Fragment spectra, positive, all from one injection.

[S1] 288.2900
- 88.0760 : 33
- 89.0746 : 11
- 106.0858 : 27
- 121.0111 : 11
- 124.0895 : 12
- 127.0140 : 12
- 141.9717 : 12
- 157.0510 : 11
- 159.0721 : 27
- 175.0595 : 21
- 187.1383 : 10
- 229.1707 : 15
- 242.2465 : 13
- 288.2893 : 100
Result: Tentative composition C17H38NO2+. Eluted at 349 s.

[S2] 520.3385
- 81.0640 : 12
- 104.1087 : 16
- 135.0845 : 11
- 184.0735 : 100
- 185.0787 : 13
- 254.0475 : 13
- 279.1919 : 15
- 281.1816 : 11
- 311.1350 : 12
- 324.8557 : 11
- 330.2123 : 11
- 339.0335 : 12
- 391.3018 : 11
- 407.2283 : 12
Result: A weak lead: LPC 18:2, C26H50NO7P, [M+H]+. Eluted at 377 s.

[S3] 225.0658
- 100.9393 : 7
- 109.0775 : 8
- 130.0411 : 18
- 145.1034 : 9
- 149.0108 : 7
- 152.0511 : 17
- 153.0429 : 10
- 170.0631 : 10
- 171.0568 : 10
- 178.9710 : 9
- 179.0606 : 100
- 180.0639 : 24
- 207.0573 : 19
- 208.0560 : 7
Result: Tentatively phenazine-1-carboxylic acid, O=C(O)c1cccc2nc3ccccc3nc12 (C13H8N2O2, [M+H]+). Likely class: Diazanaphthalenes. Eluted at 288 s.
Annotated peaks: 130.0411 C9H6O+•; 179.0606 C12H7N2+
Ranked candidates for C13H8N2O2 [M+H]+: phenazine-1-carboxylic acid, O=C(O)c1cccc2nc3ccccc3nc12, p=0.61; something else, p=0.39

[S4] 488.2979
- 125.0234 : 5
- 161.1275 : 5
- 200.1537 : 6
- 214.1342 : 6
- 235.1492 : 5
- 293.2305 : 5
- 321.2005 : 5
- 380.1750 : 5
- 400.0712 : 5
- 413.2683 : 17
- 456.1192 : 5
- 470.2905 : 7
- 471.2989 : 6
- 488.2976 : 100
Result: Ion formula C26H43NNaO6+; adduct and structure open. This scan alone may not settle the call. Eluted at 301 s.

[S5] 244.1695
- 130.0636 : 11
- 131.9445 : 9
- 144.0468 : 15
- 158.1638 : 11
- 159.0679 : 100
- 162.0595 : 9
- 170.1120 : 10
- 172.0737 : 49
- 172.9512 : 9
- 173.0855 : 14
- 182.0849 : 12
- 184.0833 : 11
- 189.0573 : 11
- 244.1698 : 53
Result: Likely formula C16H21NO ([M+H]+, ion C16H22NO+). Eluted at 299 s.

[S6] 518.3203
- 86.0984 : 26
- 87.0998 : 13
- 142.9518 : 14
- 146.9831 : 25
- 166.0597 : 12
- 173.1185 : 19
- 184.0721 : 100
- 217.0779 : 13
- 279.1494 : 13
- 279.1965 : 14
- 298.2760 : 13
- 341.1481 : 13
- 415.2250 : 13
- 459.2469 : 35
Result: Ion formula C24H50NNaO7P+; adduct and structure open. Likely class: Glycerophospholipids. This scan alone may not settle the call. Eluted at 401 s.
Annotated peaks: 142.9518 C4O4P+; 146.9831 C4H4O4P+; 279.1965 C17H27O3+; 459.2469 C21H41NaO7P+

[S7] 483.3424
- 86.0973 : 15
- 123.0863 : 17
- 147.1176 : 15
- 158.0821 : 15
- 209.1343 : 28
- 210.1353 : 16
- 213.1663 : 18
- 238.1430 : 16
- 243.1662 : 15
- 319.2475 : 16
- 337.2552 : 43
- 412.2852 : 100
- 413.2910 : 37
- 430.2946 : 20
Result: Likely glycocholic acid, CC(CCC(=O)NCC(=O)O)C1CCC2C3C(O)CC4CC(O)CCC4(C)C3CC(O)C12C or a close isomer (C26H43NO6, [M+NH4]+). Eluted at 294 s.

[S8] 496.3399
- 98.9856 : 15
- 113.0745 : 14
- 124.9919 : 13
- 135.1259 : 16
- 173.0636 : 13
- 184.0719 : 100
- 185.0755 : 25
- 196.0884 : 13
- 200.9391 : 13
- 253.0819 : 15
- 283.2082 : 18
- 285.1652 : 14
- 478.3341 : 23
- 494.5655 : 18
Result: Ion formula C24H51NO7P+; adduct and structure open. Some main peaks are unassigned, so the spectrum may be mixed. Eluted at 381 s.

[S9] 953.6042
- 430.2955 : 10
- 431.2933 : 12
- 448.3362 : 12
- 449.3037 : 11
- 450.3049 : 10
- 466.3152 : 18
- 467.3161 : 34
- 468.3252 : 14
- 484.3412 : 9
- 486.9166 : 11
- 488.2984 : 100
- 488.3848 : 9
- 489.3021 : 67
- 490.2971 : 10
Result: Tentative composition C52H86N2NaO12+. Eluted at 302 s.
Annotated peaks: 430.2955 C26H40NO4+; 448.3362 C25H47NNaO4+; 450.3049 C22H44NO8+; 467.3161 C30H43O4+; 488.3848 C32H51NNaO+

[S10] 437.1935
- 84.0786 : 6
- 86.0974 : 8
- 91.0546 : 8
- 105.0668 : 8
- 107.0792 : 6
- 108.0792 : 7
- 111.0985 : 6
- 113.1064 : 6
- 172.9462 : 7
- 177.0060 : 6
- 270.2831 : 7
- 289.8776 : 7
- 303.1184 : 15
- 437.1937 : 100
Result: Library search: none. Formula: undetermined. By mass alone: 113.1064 C6H13N2+, 91.0546 C7H7+, 86.0974 C5H12N+. Often a marker: 91.0546 (benzyl or tropylium), 86.0974 (leucine or isoleucine immonium); isomers are possible. Eluted at 367 s.

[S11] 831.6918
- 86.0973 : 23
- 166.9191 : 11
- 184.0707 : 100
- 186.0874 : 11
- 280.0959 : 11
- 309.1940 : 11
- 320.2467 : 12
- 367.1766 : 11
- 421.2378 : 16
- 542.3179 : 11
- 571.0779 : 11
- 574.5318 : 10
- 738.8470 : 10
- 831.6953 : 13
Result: Tentative composition C47H96N2O7P+. This scan alone may not settle the call. Eluted at 390 s.

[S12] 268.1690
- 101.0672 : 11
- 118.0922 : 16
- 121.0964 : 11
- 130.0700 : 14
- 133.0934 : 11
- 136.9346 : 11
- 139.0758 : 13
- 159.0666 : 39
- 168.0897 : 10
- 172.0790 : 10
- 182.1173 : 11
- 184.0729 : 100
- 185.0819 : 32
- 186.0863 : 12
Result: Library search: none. Formula: undetermined. By mass alone: 121.0964 C4H13N2O2+. Eluted at 362 s.

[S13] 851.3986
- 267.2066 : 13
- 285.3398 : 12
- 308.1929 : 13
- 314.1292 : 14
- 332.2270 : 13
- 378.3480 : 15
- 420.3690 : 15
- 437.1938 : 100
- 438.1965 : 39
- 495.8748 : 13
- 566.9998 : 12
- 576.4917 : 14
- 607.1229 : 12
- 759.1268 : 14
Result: Tentative composition C48H60NaO12+. This scan alone may not settle the call. Eluted at 364 s.

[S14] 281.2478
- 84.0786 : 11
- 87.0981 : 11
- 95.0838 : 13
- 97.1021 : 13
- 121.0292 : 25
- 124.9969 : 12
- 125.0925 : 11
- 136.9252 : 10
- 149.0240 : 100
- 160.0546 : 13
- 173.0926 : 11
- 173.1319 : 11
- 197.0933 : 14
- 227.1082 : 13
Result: Tentative composition C18H33O2+. Some main peaks are unassigned, so the spectrum may be mixed. Eluted at 412 s.

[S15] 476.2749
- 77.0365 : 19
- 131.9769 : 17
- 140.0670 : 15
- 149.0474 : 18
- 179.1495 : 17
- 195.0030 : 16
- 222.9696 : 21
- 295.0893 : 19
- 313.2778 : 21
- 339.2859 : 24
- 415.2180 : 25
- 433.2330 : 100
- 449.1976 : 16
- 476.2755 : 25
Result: Likely formula C21H44NO7P ([M+Na]+, ion C21H44NNaO7P+). Eluted at 405 s.

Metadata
Species named by the depositors: Pseudomonas aeruginosa group
Instrument: maXis
This injection: setting: pH 6.5; health: cystic fibrosis; material: sputum culture in artificial CF medium
Data set: WinCF pH Experiments
Keywords: cystic fibrosis
